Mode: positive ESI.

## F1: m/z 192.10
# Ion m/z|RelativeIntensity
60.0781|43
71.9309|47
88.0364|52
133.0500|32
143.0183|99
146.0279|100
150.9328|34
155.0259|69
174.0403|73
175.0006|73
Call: Likely inorganic or metal-containing ion. A better scan would help confirm this. (p = 0.78). Observed at 68 s.

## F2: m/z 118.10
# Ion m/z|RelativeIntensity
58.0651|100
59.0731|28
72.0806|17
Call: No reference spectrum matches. No confident formula. Observed at 68 s.

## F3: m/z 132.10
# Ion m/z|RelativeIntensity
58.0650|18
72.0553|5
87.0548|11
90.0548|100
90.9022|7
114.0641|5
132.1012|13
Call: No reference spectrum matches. No confident formula. Low-mass fragments fit 90.0548 C3H8NO2+, 58.0650 C3H8N+. The spectrum may be mixed. Observed at 69 s.

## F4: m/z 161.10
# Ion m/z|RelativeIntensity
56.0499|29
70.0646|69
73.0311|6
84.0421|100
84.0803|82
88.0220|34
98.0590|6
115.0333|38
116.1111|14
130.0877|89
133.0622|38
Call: Likely inorganic or metal-containing ion. A better scan would help confirm this. (p = 0.78). Observed at 69 s.

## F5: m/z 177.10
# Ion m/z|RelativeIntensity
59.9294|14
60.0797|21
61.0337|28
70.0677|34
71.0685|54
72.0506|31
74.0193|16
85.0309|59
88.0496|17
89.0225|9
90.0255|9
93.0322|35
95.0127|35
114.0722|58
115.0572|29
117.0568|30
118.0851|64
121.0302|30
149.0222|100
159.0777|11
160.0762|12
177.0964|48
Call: Likely inorganic or metal-containing ion. A better scan would help confirm this. (p = 0.78). Observed at 69 s.

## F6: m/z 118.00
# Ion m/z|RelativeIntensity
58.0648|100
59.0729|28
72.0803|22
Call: Likely inorganic or metal-containing ion. A better scan would help confirm this. (p = 0.78). Observed at 69 s.

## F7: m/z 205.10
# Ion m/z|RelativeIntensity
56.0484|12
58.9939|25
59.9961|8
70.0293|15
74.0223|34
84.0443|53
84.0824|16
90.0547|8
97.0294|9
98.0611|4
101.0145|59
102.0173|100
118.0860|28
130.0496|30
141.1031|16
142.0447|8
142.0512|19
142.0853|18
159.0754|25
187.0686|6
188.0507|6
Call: Likely inorganic or metal-containing ion. A better scan would help confirm this. (p = 0.78). Observed at 69 s.

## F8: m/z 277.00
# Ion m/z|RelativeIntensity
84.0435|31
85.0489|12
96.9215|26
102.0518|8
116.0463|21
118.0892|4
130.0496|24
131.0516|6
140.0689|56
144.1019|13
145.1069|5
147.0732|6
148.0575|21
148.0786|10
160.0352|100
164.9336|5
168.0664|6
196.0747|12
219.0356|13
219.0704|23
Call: Likely inorganic or metal-containing ion. A better scan would help confirm this. (p = 0.78). Observed at 69 s.

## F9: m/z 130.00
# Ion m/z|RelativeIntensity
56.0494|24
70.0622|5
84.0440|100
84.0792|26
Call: Likely inorganic or metal-containing ion. A better scan would help confirm this. (p = 0.78). Observed at 69 s.

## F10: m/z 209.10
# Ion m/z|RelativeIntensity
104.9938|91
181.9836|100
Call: Likely inorganic or metal-containing ion. A better scan would help confirm this. (p = 0.78). Observed at 70 s.

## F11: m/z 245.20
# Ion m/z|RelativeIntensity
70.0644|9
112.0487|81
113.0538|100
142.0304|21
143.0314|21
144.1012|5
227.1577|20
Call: Likely inorganic or metal-containing ion. A better scan would help confirm this. (p = 0.78). Observed at 70 s.

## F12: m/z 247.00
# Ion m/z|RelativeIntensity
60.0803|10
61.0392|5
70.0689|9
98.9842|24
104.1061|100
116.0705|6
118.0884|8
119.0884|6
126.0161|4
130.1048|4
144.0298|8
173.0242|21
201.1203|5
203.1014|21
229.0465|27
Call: Likely inorganic or metal-containing ion. A better scan would help confirm this. (p = 0.78). Observed at 70 s.

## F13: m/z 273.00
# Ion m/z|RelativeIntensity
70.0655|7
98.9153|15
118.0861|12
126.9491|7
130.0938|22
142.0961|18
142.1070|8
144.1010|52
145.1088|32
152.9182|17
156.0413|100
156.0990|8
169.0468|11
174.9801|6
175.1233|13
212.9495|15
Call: Likely inorganic or metal-containing ion. A better scan would help confirm this. (p = 0.78). Observed at 70 s.

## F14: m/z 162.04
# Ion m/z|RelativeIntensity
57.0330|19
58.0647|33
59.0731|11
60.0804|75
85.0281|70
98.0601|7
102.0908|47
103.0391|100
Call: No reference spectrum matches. No confident formula. Low-mass fragments fit 103.0391 C4H7O3+, 85.0281 C4H5O2+, 58.0647 C3H8N+. Observed at 70 s.

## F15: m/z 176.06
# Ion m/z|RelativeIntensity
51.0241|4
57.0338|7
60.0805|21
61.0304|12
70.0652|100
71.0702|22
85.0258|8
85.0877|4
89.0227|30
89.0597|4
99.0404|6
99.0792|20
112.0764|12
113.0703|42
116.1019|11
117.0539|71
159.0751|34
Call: Likely inorganic or metal-containing ion. A better scan would help confirm this. (p = 0.78). Observed at 70 s.

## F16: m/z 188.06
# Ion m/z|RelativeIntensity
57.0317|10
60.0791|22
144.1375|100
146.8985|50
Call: Likely inorganic or metal-containing ion. A better scan would help confirm this. (p = 0.78). Observed at 70 s.

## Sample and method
Sample origin: Mus musculus
Acquired on: ABI Sciex 5600 TripleTOF
Preparation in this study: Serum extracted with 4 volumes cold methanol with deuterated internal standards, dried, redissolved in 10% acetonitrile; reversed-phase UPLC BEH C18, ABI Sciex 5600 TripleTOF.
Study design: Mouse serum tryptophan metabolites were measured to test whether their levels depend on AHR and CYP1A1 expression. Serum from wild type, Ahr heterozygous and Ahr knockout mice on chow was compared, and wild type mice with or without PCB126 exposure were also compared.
Sample: material: serum; treatment: none (chow diet); genotype: Ahr heterozygous (Ahr+/-); chromatography: Reversed phase; ACQUITY UPLC BEH C18 (100 x 2.1mm,1.7um)
Dataset: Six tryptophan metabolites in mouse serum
